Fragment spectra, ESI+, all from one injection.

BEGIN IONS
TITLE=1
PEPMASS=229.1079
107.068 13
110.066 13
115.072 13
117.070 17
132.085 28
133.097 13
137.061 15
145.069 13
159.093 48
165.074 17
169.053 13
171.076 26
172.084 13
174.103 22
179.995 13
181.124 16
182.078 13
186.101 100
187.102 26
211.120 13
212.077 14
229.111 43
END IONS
Tentative composition C12H13N4O+. The call may need more than this one scan. Much of the strong signal is not assigned to this ion. RT = 291 s

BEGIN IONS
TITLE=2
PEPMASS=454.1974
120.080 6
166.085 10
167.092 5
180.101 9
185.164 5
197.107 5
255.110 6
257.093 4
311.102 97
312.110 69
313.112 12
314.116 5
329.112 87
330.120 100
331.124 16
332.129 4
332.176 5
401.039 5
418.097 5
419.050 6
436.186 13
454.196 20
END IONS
Mass differences fit H2O to 436.186. Small ions: 120.080 C8H10N+. RT = 284 s

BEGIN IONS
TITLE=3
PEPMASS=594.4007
120.081 3 C8H10N+
126.129 3 C8H16N+
140.106 8 C8H14NO+
159.114 4
162.128 15 C11H16N+
163.131 3
166.091 3
180.102 12 C10H14NO2+
207.117 3 C16H15+
235.106 4
271.205 2 C19H27O+
285.117 2
305.184 2
558.380 4 C33H52NO6+
559.376 3
574.374 5
575.374 2
576.389 31 C33H54NO7+
577.392 14
578.393 3
592.385 9
594.401 100 C33H56NO8+ precursor
END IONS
Tentative composition C33H56NO8+. RT = 275 s

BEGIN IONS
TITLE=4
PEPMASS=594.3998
120.080 4 C8H10N+
126.127 1 C8H16N+
140.106 8
146.060 2 C9H8NO+
162.128 13 C11H16N+
163.132 3
166.085 1 C9H12NO2+
166.120 2
168.102 2 C9H14NO2+
180.103 5 C10H14NO2+
215.177 2
255.212 3 C19H27+
263.141 3 C19H19O+
269.152 1 C18H21O2+
305.184 4
558.380 7 C33H52NO6+
559.376 2
576.389 25 C33H54NO7+
577.392 6
578.395 3
592.378 2
594.401 100 C33H56NO8+ precursor
END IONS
Ion C33H56NO8+, likely [M+H]+ of C33H55NO8; structure open. RT = 276 s

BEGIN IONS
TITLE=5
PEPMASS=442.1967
138.090 9
180.101 31 C10H14NO2+
225.065 11 C13H9N2O2+
267.076 12 C15H11N2O3+
285.085 31 C15H13N2O4+
286.094 6
287.099 6
299.102 11 C16H15N2O4+
301.153 6 C17H21N2O3+
303.096 33 C15H15N2O5+
304.103 14 C15H16N2O5+•
317.116 7 C21H17O3+
350.129 8
379.167 16 C22H23N2O4+
380.167 5
406.176 100 C23H24N3O4+
407.168 28
408.169 7
424.186 74 C23H26N3O5+
425.185 21
426.183 6
442.196 77 C23H28N3O6+ precursor
END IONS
Ion C23H28N3O6+, likely [M+H]+ of C23H27N3O6; structure open. RT = 282 s

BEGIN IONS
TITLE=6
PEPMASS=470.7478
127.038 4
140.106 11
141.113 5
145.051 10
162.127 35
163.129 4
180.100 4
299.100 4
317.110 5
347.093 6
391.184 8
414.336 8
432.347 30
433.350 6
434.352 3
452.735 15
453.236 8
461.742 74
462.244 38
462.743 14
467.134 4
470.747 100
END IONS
Mass differences fit H2O to 452.735. Small ions: 162.127 C11H16N+. RT = 278 s

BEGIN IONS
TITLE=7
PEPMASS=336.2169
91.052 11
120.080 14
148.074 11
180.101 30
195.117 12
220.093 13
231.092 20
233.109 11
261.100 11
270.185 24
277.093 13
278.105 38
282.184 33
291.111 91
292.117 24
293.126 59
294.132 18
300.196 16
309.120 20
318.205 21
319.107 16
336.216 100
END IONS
Tentative composition C19H30NO4+. Much of the strong signal is not assigned to this ion. RT = 268 s

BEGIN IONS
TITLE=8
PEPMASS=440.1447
110.069 21
120.082 23 C8H10N+
143.120 18
180.099 17
185.162 17
211.147 13 C16H19+
213.159 14
279.040 16
297.049 21 C15H9N2O5+
359.103 44 C21H15N2O4+
360.112 13 C21H16N2O4+•
377.112 16 C21H17N2O5+
387.098 90 C22H15N2O5+
388.099 33
403.092 17
404.120 29
405.107 100 C22H17N2O6+
406.112 31
421.103 27
422.133 50 C22H20N3O6+
423.139 25 C22H21N3O6+•
440.141 20 C22H22N3O7+ precursor
END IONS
Ion C22H22N3O7+, likely [M+H]+ of C22H21N3O7; structure open. RT = 257 s

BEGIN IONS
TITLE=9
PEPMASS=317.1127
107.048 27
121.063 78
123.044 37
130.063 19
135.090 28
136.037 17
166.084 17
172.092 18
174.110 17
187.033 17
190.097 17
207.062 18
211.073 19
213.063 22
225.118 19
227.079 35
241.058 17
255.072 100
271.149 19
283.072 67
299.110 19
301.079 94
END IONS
Tentative composition C16H17N2O5+. This scan alone may not settle the call. Much of the strong signal is not assigned to this ion. RT = 258 s

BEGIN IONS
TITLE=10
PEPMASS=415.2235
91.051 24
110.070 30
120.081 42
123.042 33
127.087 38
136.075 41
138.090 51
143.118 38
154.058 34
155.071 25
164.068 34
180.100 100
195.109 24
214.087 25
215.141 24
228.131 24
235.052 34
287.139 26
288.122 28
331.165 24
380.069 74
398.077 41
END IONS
Small ions: 127.087 C6H11N2O+, 120.081 C8H10N+. Often a marker: 120.081 (phenylalanine immonium); isomers are possible. RT = 270 s

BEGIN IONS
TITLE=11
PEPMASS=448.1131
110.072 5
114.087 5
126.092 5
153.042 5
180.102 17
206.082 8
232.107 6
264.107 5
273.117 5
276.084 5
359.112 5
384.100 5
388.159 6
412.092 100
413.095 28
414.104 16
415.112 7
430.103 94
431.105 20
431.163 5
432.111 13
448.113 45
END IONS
Ranked ion formulas (unconfirmed): C21H17F3N3O5+ (82% of fragment height); C16H23N3O10P+ (79% of fragment height). Mass differences fit H2O to 430.103, 2 H2O to 412.092. RT = 293 s

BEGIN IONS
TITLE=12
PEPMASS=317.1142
105.070 17 C8H9+
107.049 85 C7H7O+
121.063 9
126.090 12 C7H12NO+
133.064 100 C9H9O+
145.064 71 C10H9O+
146.069 12
159.080 15 C11H11O+
161.059 74 C10H9O2+
162.061 17
175.077 10
179.069 39 C10H11O3+
180.101 13 C10H14NO2+
187.075 35 C12H11O2+
205.084 11 C12H13O3+
205.111 10 C12H15NO2+•
209.090 9
221.097 12
239.105 26
240.110 9
263.107 26
281.116 18
END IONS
Tentative composition C16H17N2O5+. This scan alone may not settle the call. RT = 268 s

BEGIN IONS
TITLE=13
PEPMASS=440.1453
120.081 18 C8H10N+
129.102 15 C6H13N2O+
180.101 18 C10H14NO2+
185.164 22
260.132 14 C18H16N2+•
288.123 16 C16H18NO4+
317.148 15
331.105 14
359.100 47 C21H15N2O4+
360.101 13
377.111 15 C21H17N2O5+
387.097 99 C22H15N2O5+
388.099 33
404.125 25 C22H18N3O5+
405.106 100 C22H17N2O6+
406.112 37
422.133 57 C22H20N3O6+
423.134 21
424.184 13
426.136 13
437.208 14
438.199 13
END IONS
Ion C22H22N3O7+, likely [M+H]+ of C22H21N3O7; structure open. RT = 262 s

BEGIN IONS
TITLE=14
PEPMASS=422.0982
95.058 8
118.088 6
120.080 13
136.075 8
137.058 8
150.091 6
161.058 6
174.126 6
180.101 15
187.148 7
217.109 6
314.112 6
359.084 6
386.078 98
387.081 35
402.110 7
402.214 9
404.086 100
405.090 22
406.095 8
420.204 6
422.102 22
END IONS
Ranked ion formulas (unconfirmed): C18H22ClNNaO7+ (72% of fragment height); C17H22NNaO8P+ (72% of fragment height). Top candidate: [M+Na]+ of C18H22ClNO7. If C18H22ClNNaO7+: assigned ions: 404.086 C18H20ClNNaO6+, 187.148 C14H19+, 174.126 C10H17NNa+, 161.058 C8H10NaO2+, 150.091 C9H12NO+, 137.058 C6H10NaO2+, 136.075 C8H10NO+, 120.080 C8H10N+. Mass differences fit H2O to 404.086, 2 H2O to 386.078. RT = 273 s

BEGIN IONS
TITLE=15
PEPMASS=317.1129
105.068 26
107.050 70 C7H7O+
111.074 29
121.029 26 C7H5O2+
131.051 26
133.064 70 C9H9O+
141.070 29 C11H9+
145.064 100 C10H9O+
150.057 63
151.058 37
159.081 42 C11H11O+
161.059 100 C10H9O2+
162.093 28
179.072 86 C13H9N+•
180.103 61 C10H14NO2+
187.075 47 C12H11O2+
218.118 29 C13H16NO2+
239.109 35
255.070 32
259.103 29
263.108 67
281.113 43
END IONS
Tentative composition C16H17N2O5+. This scan alone may not settle the call. RT = 266 s

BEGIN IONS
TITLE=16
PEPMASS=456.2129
108.081 11 C7H10N+
126.091 7 C7H12NO+
146.022 4
150.091 10 C9H12NO+
168.102 47 C9H14NO2+
169.105 4
253.097 4 C15H13N2O2+
275.173 8 C16H23N2O2+
285.123 38 C16H17N2O3+
286.126 7
295.108 9 C17H15N2O3+
300.109 4
311.102 5 C17H15N2O4+
312.109 5
313.118 100 C17H17N2O4+
314.121 20
330.119 5
331.128 56 C17H19N2O5+
332.131 10
438.202 38 C24H28N3O5+
439.205 12
456.213 68 C24H30N3O6+ precursor
END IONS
Ion C24H30N3O6+, likely [M+H]+ of C24H29N3O6; structure open. RT = 297 s

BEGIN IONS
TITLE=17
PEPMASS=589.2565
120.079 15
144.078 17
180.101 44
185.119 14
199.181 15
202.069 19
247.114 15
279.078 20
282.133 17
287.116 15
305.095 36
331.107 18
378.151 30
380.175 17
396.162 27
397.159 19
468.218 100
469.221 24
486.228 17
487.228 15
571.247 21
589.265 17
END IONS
Ranked ion formulas (unconfirmed): C30H41N2O8S+ (96% of fragment height). Mass differences fit H2O to 571.247. RT = 294 s

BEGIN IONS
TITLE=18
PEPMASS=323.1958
95.084 7
108.081 61 C7H10N+
110.098 7
121.087 8 C5H13O3+
123.041 7
124.073 18
136.078 7
138.091 21 C8H12NO+
145.052 10
156.099 15
162.092 13 C10H12NO+
166.087 16 C9H12NO2+
167.091 9
168.101 42 C9H14NO2+
169.099 7
180.101 100 C10H14NO2+
181.106 10
229.132 8 C14H17N2O+
232.127 9
245.163 23 C15H21N2O+
247.145 19 C14H19N2O2+
265.153 7 C14H21N2O3+
END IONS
Tentative composition C17H27N2O4+. The call may need more than this one scan. RT = 288 s

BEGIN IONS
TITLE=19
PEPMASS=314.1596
107.048 56 C7H7O+
116.052 33
126.092 57 C7H12NO+
131.049 22 C9H7O+
133.065 100 C9H9O+
145.064 71 C10H9O+
150.049 18
159.084 41
161.059 34 C10H9O2+
179.072 56 C13H9N+•
180.098 22
187.076 41 C12H11O2+
194.114 18
198.073 15
207.079 18
211.074 26 C14H11O2+
221.097 21
236.131 34
239.107 34
253.086 20
263.106 23
281.119 36
END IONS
Tentative composition C15H24NO6+. RT = 269 s

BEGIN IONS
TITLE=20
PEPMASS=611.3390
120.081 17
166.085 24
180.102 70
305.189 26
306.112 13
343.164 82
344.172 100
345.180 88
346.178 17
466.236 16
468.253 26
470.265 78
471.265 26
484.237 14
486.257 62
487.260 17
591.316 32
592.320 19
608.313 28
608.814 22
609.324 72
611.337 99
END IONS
Small ions: 120.081 C8H10N+. Often a marker: 120.081 (phenylalanine immonium); isomers are possible. RT = 287 s

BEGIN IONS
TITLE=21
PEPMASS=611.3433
120.081 6 C8H10N+
133.086 6
142.083 6
156.072 5
166.086 8 C9H12NO2+
179.071 5 C10H11O3+
180.101 40 C10H14NO2+
283.145 5 C17H19N2O2+
306.110 5
343.163 20
344.174 17 C22H22N3O+
345.181 71 C19H25N2O4+
346.180 21 C23H24NO2+
470.264 100 C26H36N3O5+
470.332 5
471.268 30
486.259 59 C26H36N3O6+
487.260 20
488.256 5
608.822 5
609.323 14
611.343 83 C33H47N4O7+ precursor
END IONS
Tentative composition C33H47N4O7+. RT = 290 s

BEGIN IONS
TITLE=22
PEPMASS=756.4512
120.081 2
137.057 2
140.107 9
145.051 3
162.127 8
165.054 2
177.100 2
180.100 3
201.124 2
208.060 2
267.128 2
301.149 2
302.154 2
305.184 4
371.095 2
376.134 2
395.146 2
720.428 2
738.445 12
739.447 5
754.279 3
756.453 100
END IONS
Mass differences fit 2 H2O to 720.428. Small ions: 120.081 C8H10N+. Often a marker: 120.081 (phenylalanine immonium); isomers are possible. RT = 286 s

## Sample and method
Sample origin: Homo sapiens
MS platform: maXis
Study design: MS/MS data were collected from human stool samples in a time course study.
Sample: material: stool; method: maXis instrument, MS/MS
Title: Human Stool Study from Human Stool
MassIVE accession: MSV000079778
